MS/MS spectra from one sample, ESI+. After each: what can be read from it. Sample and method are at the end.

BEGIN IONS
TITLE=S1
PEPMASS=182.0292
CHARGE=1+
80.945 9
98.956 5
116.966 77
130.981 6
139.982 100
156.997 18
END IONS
Reads as inorganic or metal-containing ion. Eluted at 14 s.

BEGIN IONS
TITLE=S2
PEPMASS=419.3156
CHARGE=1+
57.071 50 C4H9+
71.086 100 C5H11+
85.102 41 C6H13+
149.023 89 C8H5O3+
167.034 5 C8H7O4+
293.021 4
378.836 5
406.832 4
END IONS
Likely formula C26H42O4 ([M+H]+, ion C26H43O4+). Likely class: Benzene and substituted derivatives. Eluted at 20 s.
Possible structures for C26H42O4 [M+H]+ (probability): 0.30 Diisononyl phthalate, CC(C)CCCCCCOC(=O)c1ccccc1C(=O)OCCCCCCC(C)C; 0.05 Bis(3,5,5-trimethylhexyl) phthalate, CC(CCOC(=O)c1ccccc1C(=O)OCCC(C)CC(C)(C)C)CC(C)(C)C; 0.03 bis(2,4-dimethylheptyl) benzene-1,2-dicarboxylate, CCCC(C)CC(C)COC(=O)c1ccccc1C(=O)OCC(C)CC(C)CCC; 0.62 other

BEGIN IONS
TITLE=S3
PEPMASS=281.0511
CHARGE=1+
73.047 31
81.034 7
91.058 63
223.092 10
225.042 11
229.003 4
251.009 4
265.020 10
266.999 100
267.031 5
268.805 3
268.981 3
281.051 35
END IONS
Reads as siloxane background ion. Eluted at 21 s.

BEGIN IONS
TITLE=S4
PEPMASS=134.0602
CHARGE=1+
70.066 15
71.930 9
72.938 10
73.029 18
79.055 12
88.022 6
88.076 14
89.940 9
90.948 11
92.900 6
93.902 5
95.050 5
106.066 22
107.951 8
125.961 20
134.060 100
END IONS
Ion formula C8H8NO+; adduct and structure open. Possibly formed in the source. Eluted at 22 s.

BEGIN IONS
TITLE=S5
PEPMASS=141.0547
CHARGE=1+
53.039 6 C4H5+ (C3H4O3 lost)
55.055 25 C4H7+ (C3H2O3 lost)
55.935 10
67.055 41 C5H7+ (C2H2O3 lost)
69.071 3
70.066 4
79.055 7 C6H7+ (CH2O3 lost)
80.945 9
81.034 22 C5H5O+ (C2H4O2 lost)
95.050 55 C6H7O+ (CH2O2 lost)
97.065 15 C6H9O+ (CO2 lost)
113.060 8 C6H9O2+ (CO lost)
116.966 30
123.044 100 C7H7O2+ (H2O lost)
128.951 6
130.982 23
131.954 6
141.055 46 C7H9O3+ (precursor)
END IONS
Likely formula C7H8O3 ([M+H]+, ion C7H9O3+). Eluted at 24 s.
Possible structures for C7H8O3 [M+H]+ (probability): 0.08 1-acetyl-3-oxabicyclo[3.1.0]hexan-2-one, CC(=O)C12CC1COC2=O; 0.05 4-(2-oxopropyl)-2H-furan-5-one, CC(=O)CC1=CCOC1=O; 0.05 2-(2-oxopropyl)-2H-furan-5-one, CC(=O)CC1C=CC(=O)O1; 0.82 other

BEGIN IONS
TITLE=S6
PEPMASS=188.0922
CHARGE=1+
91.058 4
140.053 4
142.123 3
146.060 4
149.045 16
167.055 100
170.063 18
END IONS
Reads as siloxane background ion. Eluted at 24 s.

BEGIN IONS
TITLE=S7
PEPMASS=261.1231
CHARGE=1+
70.066 67 C4H8N+ (C10H9NO3 lost)
84.045 5 C4H6NO+ (C10H11NO2 lost)
98.060 14 C5H8NO+ (C9H9NO2 lost)
107.050 25 C7H7O+ (C7H10N2O2 lost)
136.076 72 C8H10NO+ (C6H7NO2 lost)
141.102 10 C7H13N2O+ (C7H4O2 lost)
147.044 3
154.073 5
155.081 9 C7H11N2O2+ (C7H6O lost)
169.133 13
197.095 3
197.129 100
233.128 5 C13H17N2O2+ (CO lost)
243.113 9 C14H15N2O2+ (H2O lost)
261.124 38 C14H17N2O3+ (precursor)
END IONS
cyclo(tyrosyl-prolyl), O=C1NC(Cc2ccc(O)cc2)C(=O)N2CCCC12 or a close isomer (C14H16N2O3, [M+H]+). Likely class: Carboxylic acids and derivatives. Eluted at 25 s.
Possible structures for C14H16N2O3 [M+H]+ (probability): 0.96 cyclo(tyrosyl-prolyl), O=C1NC(Cc2ccc(O)cc2)C(=O)N2CCCC12; 0.04 other

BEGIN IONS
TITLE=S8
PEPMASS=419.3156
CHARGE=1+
57.071 53 C4H9+
71.086 100 C5H11+
85.102 45 C6H13+
149.023 80 C8H5O3+
222.817 15
305.792 4
377.321 4
END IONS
Likely formula C26H42O4 ([M+H]+, ion C26H43O4+). Likely class: Benzene and substituted derivatives. Eluted at 25 s.
Possible structures for C26H42O4 [M+H]+ (probability): 0.30 Diisononyl phthalate, CC(C)CCCCCCOC(=O)c1ccccc1C(=O)OCCCCCCC(C)C; 0.05 Bis(3,5,5-trimethylhexyl) phthalate, CC(CCOC(=O)c1ccccc1C(=O)OCCC(C)CC(C)(C)C)CC(C)(C)C; 0.03 bis(2,4-dimethylheptyl) benzene-1,2-dicarboxylate, CCCC(C)CC(C)COC(=O)c1ccccc1C(=O)OCC(C)CC(C)CCC; 0.62 other

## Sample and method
The study covers: Botrytis cinerea, Bacillus subtilis
Instrument: Q Exactive HF
Sample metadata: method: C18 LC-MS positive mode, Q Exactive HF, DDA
Project: Botrytis-Bacillus - Interaction
Repository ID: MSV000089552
